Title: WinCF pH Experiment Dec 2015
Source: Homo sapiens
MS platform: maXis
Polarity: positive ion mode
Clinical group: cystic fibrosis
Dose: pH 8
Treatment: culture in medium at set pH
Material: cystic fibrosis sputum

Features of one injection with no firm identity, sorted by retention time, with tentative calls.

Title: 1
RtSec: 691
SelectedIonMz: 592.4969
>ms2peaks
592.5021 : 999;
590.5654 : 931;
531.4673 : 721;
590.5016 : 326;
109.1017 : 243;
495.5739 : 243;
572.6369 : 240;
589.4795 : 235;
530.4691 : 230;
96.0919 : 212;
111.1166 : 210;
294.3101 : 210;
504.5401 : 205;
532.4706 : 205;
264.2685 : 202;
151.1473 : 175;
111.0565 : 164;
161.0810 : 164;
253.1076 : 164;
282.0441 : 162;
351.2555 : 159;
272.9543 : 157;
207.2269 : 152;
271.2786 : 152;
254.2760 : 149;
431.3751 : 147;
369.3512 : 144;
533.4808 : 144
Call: Small ions: 151.1473 C11H19+, 111.1166 C8H15+, 109.1017 C8H13+. No formula scored well. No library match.

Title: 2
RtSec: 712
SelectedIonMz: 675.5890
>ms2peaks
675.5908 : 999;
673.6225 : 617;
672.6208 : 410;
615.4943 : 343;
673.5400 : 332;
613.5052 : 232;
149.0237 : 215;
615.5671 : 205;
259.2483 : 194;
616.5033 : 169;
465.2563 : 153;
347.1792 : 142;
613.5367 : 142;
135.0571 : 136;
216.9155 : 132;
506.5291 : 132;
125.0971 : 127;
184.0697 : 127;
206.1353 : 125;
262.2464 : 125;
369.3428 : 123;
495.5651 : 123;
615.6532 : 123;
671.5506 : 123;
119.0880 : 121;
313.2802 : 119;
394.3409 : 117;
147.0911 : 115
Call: Precursor loses C2H4O2 to 615.5671. Small ions: 147.0911 C9H11N2+. No formula scored well. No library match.

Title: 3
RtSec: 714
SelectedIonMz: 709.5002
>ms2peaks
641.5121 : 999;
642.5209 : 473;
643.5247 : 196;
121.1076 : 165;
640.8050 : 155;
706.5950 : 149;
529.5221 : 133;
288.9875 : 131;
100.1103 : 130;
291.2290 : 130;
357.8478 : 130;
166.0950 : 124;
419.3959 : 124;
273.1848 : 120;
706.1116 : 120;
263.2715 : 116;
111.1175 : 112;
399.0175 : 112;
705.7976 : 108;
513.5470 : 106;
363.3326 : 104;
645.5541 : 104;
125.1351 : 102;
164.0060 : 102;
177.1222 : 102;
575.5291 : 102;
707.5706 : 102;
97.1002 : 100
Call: Small ions: 111.1175 C8H15+, 97.1002 C7H13+. No formula scored well. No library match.
